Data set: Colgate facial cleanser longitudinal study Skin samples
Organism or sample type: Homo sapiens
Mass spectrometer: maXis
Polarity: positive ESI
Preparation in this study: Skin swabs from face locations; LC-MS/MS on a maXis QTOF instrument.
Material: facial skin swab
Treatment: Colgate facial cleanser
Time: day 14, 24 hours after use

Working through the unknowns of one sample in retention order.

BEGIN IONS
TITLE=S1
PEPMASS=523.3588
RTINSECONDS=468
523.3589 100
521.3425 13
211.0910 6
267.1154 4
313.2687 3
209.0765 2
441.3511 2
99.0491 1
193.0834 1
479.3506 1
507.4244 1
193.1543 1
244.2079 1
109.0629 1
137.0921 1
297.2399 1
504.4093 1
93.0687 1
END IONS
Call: The ion is C28H52NaO7+. This scan alone may not settle the call.

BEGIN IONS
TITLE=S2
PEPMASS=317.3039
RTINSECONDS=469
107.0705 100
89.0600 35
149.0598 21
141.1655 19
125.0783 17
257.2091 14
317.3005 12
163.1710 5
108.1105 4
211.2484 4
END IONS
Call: Ion C19H41O3+, likely [M+H]+ of C19H40O3; structure open. Estimated probability 0.81.
Chance of each structure for C19H40O3 [M+H]+: 2-(2-pentadecoxyethoxy)ethanol, CCCCCCCCCCCCCCCOCCOCCO: 48% | 2-[2-(3,7,11-trimethyldodecoxy)ethoxy]ethanol, CC(C)CCCC(C)CCCC(C)CCOCCOCCO: 5% | other: 47%
Fragment ions: 107.0705 C4H11O3+

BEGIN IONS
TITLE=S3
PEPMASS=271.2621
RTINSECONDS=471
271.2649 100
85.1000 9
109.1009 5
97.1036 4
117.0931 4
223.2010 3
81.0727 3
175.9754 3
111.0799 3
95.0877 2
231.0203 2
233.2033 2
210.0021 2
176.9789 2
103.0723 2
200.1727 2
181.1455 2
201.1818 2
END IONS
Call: Ion C17H35O2+, likely [M+H]+ of C17H34O2; structure open.

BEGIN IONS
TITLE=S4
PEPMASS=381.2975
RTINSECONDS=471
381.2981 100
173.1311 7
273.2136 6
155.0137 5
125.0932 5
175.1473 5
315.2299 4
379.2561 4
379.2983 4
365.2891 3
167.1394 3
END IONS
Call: Ion C21H42NaO4+, likely [M+Na]+ of C21H42O4; structure open. Another ion of the same compound would help confirm this. Estimated probability 0.76.
Fragment ions: 125.0932 C6H14NaO+ | 167.1394 C9H20NaO+ | 175.1473 C13H19+ | 381.2981 C21H42NaO4+ (precursor)

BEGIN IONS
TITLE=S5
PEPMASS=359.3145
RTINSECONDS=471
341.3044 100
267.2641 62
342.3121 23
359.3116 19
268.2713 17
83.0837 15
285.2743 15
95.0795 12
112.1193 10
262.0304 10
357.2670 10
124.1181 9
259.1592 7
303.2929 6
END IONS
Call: The ion is C21H43O4+. This scan alone may not settle the call.

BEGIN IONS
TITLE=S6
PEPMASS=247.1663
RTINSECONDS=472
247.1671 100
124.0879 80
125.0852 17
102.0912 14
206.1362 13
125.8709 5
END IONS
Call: The ion is C12H19N6+. This scan alone may not settle the call. Estimated probability 0.95.
Fragment ions: 124.0879 C6H10N3+ (C6H9N3 lost) | 247.1671 C12H19N6+ (precursor)

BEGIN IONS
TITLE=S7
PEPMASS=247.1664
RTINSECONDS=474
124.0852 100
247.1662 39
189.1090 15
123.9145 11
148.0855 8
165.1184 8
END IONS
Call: The ion is C12H19N6+. This scan alone may not settle the call. Much of the strong signal is not assigned to this ion.

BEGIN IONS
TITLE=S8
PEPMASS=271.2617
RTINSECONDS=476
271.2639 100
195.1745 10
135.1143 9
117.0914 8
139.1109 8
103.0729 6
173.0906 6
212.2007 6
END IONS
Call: Ion formula probably C17H35O2+.

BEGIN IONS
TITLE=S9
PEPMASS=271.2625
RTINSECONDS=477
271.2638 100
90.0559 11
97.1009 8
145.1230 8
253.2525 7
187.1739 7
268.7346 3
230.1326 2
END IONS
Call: Ion C17H35O2+, likely [M+H]+ of C17H34O2; structure open. Class: Fatty Acyls. Estimated probability 0.95.
Chance of each structure for C17H34O2 [M+H]+: Nonyl octanoate, CCCCCCCCCOC(=O)CCCCCCC: 44% | nonyl 6-methylheptanoate, CCCCCCCCCOC(=O)CCCCC(C)C: 5% | 7-Methyloctyl octanoate, CCCCCCCC(=O)OCCCCCCC(C)C: 5% | other: 46%
Fragment ions: 97.1009 C7H13+ (C10H22O2 lost) | 145.1230 C8H17O2+ (C9H18 lost) | 253.2525 C17H33O+ (H2O lost) | 271.2638 C17H35O2+ (precursor)

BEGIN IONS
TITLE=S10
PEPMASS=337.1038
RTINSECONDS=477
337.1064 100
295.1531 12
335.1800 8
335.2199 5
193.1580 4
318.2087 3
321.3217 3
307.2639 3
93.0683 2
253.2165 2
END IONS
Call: Ion formula probably C18H18NaO5+. This scan alone may not settle the call.

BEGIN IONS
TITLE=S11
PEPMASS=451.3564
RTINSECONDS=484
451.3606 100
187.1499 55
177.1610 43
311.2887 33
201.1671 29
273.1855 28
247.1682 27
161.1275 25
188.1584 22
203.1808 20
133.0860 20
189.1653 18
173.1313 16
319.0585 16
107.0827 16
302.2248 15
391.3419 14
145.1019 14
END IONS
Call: Fragments with one fitting formula: 145.1019 C11H13+.

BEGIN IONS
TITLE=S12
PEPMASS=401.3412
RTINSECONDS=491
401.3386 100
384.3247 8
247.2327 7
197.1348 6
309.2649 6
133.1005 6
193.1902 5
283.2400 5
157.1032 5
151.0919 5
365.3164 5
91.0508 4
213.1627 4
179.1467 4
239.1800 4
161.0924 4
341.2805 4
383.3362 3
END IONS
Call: Ion C27H45O2+, likely [M+H]+ of C27H44O2; structure open.

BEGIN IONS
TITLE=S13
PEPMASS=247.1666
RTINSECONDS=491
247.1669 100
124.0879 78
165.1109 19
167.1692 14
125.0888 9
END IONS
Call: Ion formula probably C12H19N6+. This scan alone may not settle the call. Estimated probability 0.90.
Fragment ions: 124.0879 C6H10N3+ (C6H9N3 lost) | 247.1669 C12H19N6+ (precursor)

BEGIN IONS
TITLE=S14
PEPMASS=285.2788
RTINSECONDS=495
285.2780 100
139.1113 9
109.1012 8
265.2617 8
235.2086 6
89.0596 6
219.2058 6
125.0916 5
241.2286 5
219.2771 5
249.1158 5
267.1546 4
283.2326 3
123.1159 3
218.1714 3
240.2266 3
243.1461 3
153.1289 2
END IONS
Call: Ion C18H37O2+, likely [M+H]+ of C18H36O2; structure open.

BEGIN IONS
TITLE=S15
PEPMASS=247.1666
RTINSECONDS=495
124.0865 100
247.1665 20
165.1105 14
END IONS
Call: Ion formula probably C12H19N6+. Estimated probability 0.73.
Fragment ions: 124.0865 C6H10N3+ (C6H9N3 lost) | 247.1665 C12H19N6+ (precursor)

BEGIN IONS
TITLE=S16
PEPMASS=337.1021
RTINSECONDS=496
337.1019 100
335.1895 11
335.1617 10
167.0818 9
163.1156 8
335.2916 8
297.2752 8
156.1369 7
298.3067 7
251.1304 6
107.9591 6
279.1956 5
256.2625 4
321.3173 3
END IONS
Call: Ion formula probably C18H18NaO5+. This scan alone may not settle the call.

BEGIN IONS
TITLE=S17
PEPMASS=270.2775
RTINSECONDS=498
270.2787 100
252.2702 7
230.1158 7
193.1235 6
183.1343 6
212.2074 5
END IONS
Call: Ion formula probably C17H36NO+.

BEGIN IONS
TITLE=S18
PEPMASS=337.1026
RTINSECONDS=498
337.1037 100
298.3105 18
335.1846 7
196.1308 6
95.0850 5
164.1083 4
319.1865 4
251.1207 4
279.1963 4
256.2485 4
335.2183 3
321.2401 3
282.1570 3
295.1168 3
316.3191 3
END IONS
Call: Ion formula probably C18H18NaO5+. This scan alone may not settle the call.

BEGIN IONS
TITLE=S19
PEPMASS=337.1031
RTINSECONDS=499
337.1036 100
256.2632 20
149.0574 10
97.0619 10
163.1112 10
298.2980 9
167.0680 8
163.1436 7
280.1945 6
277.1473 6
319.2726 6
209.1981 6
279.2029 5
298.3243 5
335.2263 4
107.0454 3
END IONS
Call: Ion formula probably C18H18NaO5+. This scan alone may not settle the call.

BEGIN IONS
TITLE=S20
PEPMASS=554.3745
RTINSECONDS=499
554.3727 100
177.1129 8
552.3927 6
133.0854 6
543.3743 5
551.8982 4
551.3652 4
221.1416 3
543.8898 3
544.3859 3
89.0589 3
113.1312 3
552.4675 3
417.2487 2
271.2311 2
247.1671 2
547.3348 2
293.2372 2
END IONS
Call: Fragments with one fitting formula: 113.1312 C8H17+, 89.0589 C4H9O2+. Often a marker: 89.0589 (polyethylene glycol unit); isomers are possible.

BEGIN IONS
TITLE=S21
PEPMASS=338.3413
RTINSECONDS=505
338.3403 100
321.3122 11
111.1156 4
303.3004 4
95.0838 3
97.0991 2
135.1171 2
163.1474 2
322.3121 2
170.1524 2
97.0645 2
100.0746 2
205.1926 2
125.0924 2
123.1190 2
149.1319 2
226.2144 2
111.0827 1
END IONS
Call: A weak lead: FA 22:1 amide, C22H43NO, [M+H]+. Estimated probability 0.65.
Fragment ions: 97.0645 C6H9O+ | 100.0746 C5H10NO+ | 111.1156 C8H15+ | 135.1171 C10H15+ | 149.1319 C11H17+ (C11H27NO lost) | 163.1474 C12H19+ (C10H25NO lost) | 170.1524 C10H20NO+ (C12H24 lost) | 226.2144 C14H28NO+ (C8H16 lost) | 321.3122 C22H41O+ (NH3 lost) | 322.3121 C21H40NO+ (CH4 lost) | 338.3403 C22H44NO+ (precursor)

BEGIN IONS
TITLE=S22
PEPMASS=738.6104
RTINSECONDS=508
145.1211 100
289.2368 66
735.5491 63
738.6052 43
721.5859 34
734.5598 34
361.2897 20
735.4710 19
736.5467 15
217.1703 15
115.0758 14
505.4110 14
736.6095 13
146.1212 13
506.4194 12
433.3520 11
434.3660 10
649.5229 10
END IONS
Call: Ion formula probably C40H84NO10+. Another ion of the same compound would help confirm this. Estimated probability 0.60.
Fragment ions: 115.0758 C6H11O2+ | 145.1211 C8H17O2+ | 289.2368 C16H33O4+ | 361.2897 C27H37+ | 433.3520 C24H49O6+ | 505.4110 C28H57O7+ | 649.5229 C36H73O9+ (C4H11NO lost) | 721.5859 C40H81O10+ (NH3 lost) | 738.6052 C40H84NO10+ (precursor)

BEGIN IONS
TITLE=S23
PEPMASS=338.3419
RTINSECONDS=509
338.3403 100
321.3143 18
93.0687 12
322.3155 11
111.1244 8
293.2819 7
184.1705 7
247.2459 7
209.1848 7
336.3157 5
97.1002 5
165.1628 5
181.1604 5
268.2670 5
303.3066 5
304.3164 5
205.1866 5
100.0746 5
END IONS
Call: Ion C22H44NO+, likely [M+H]+ of C22H43NO; structure open.

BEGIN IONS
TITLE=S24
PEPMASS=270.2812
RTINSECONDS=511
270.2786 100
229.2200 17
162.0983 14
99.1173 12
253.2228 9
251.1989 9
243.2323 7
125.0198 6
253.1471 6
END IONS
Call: Ion formula probably C17H36NO+. This scan alone may not settle the call.

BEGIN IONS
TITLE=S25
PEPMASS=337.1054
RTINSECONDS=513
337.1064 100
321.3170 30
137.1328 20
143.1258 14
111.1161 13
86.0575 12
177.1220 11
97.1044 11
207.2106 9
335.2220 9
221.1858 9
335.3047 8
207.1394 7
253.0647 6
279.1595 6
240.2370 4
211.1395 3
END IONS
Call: Ion formula probably C18H18NaO5+. This scan alone may not settle the call.
